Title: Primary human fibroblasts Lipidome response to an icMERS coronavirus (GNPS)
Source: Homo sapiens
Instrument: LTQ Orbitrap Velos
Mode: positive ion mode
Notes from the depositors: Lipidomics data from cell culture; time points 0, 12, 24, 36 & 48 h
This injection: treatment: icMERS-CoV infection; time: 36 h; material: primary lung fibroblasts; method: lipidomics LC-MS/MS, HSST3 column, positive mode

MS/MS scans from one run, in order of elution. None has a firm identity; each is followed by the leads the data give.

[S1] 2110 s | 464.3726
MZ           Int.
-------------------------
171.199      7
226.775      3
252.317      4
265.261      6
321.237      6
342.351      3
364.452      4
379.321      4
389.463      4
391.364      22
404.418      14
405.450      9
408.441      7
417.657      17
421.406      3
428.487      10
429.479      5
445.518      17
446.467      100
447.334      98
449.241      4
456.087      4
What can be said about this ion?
Ion formula probably C28H50NO4+. A better scan would help confirm this.

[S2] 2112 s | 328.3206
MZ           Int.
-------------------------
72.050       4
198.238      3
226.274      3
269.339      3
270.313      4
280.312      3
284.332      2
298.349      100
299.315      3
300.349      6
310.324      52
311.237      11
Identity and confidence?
Ion formula probably C20H42NO2+.

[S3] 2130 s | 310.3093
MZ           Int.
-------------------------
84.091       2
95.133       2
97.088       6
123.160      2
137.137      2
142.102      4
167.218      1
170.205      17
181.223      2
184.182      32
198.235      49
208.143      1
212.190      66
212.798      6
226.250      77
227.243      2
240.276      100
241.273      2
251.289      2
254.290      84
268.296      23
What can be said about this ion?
Ion formula probably C20H40NO+. A better scan would help confirm this. Some main peaks are unassigned, so the spectrum may be mixed.

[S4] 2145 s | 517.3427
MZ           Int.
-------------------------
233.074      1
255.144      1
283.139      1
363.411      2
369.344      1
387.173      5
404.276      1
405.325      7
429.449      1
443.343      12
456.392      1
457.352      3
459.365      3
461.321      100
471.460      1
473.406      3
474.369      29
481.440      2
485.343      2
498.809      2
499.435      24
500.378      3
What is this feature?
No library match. Ranked ion formulas (unconfirmed): C31H50O4P+ 0.12. Neutral losses: C2H2O3 to 443.343.

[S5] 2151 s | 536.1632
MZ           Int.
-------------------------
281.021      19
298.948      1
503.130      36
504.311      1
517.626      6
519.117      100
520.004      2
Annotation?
Likely siloxane background ion. A better scan would help confirm this.

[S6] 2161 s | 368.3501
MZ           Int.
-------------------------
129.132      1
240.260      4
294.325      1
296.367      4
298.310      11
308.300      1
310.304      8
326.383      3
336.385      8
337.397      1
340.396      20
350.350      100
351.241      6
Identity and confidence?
Ion formula probably C23H46NO2+. A better scan would help confirm this. Some main peaks are unassigned, so the spectrum may be mixed.

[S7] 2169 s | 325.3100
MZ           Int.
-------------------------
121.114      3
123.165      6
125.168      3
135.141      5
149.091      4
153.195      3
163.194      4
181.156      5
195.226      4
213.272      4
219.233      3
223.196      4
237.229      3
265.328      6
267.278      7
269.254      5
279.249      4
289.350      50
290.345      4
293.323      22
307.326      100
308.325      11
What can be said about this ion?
Composition C21H41O2+; not identified further. A better scan would help confirm this. Some main peaks are unassigned, so the spectrum may be mixed.

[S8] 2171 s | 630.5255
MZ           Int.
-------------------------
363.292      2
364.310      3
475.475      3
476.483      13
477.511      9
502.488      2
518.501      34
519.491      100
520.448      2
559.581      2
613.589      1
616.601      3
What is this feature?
Likely inorganic or metal-containing ion. A better scan would help confirm this.

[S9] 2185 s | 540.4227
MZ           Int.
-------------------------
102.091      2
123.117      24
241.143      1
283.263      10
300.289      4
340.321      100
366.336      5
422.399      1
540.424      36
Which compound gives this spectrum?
Ion formula probably C31H58NO6+. A better scan would help confirm this.
Chance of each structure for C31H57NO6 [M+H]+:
CCCCCCCCCCCCCCCC(=O)OCCN1C(C)(C)CC(OC(=O)CCC(=O)O)CC1(C)C (in silico), p=14%
other, p=86%

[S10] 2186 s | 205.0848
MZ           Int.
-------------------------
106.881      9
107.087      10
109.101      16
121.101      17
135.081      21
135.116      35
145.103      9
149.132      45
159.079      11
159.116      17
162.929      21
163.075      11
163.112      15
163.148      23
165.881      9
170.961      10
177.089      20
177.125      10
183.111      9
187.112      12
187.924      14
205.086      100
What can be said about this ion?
Composition C12H13O3+; not identified further. A better scan would help confirm this.

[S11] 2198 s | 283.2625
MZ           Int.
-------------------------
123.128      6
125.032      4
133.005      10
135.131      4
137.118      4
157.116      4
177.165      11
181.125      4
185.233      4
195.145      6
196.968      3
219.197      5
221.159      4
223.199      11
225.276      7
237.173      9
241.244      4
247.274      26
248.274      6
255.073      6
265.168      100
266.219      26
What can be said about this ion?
Composition C18H35O2+; not identified further. A better scan would help confirm this.

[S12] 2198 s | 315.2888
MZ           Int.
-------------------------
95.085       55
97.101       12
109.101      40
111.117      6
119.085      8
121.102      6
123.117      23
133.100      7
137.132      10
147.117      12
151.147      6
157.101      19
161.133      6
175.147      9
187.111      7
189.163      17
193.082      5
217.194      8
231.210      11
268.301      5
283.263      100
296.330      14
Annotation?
[M+H]+ of C19H38O3; a weak lead is 2-methoxyethyl hexadecanoate, CCCCCCCCCCCCCCCC(=O)OCCOC or something close to it.
Chance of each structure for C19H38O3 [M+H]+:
2-methoxyethyl hexadecanoate, CCCCCCCCCCCCCCCC(=O)OCCOC, p=18%
other, p=82%

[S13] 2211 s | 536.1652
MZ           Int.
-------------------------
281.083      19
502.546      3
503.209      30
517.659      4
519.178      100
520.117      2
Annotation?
Likely siloxane background ion. A better scan would help confirm this.

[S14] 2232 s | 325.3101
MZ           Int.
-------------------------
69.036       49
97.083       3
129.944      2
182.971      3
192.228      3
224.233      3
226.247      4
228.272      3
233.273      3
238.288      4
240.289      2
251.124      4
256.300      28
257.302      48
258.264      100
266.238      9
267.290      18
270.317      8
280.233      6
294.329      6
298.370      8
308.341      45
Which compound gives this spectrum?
Ion formula probably C21H41O2+. A better scan would help confirm this. Some main peaks are unassigned, so the spectrum may be mixed.

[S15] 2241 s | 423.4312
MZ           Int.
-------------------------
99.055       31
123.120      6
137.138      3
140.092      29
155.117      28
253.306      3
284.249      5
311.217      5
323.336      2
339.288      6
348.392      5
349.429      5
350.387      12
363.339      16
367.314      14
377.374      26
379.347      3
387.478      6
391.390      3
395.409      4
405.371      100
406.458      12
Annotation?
Ion formula probably C27H55N2O+. A better scan would help confirm this. Some main peaks are unassigned, so the spectrum may be mixed.

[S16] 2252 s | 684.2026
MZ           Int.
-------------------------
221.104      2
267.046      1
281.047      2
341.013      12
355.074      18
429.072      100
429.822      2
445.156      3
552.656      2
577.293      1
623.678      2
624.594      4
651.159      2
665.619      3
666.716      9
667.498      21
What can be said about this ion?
Likely siloxane background ion. A better scan would help confirm this.

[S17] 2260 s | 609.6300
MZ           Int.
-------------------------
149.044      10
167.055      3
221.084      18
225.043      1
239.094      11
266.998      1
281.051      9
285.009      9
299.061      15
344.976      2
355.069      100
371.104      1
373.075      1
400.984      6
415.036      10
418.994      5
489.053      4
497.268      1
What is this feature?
Likely siloxane background ion.

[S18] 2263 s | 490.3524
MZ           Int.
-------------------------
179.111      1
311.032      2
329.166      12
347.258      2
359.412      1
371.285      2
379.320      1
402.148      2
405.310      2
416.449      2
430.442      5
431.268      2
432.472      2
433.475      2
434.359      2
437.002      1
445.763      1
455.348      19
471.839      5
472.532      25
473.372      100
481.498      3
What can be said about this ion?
Ion formula probably C29H48NO5+. A better scan would help confirm this. Some main peaks are unassigned, so the spectrum may be mixed.

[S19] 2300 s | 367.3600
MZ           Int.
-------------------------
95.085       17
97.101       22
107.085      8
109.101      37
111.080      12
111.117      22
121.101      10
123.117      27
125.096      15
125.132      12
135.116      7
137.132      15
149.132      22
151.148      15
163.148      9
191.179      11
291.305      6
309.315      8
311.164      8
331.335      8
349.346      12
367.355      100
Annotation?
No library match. No confident formula. Small ions: 149.132 C11H17+, 123.117 C9H15+, 109.101 C8H13+.

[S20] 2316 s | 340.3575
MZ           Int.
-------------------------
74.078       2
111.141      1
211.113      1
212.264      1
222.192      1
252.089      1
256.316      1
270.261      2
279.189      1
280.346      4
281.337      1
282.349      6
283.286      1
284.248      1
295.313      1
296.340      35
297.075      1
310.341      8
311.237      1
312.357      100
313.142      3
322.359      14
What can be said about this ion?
Ion formula probably C22H46NO+. A better scan would help confirm this.

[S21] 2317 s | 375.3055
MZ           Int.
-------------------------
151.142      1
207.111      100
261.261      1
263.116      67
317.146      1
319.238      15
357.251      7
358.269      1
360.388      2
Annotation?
Ion formula probably C28H39+. A better scan would help confirm this. Some main peaks are unassigned, so the spectrum may be mixed.

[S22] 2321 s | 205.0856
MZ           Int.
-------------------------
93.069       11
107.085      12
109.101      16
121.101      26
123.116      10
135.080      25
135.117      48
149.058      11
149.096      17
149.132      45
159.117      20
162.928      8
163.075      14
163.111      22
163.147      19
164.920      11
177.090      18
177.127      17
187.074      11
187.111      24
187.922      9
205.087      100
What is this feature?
Composition C12H13O3+; not identified further.
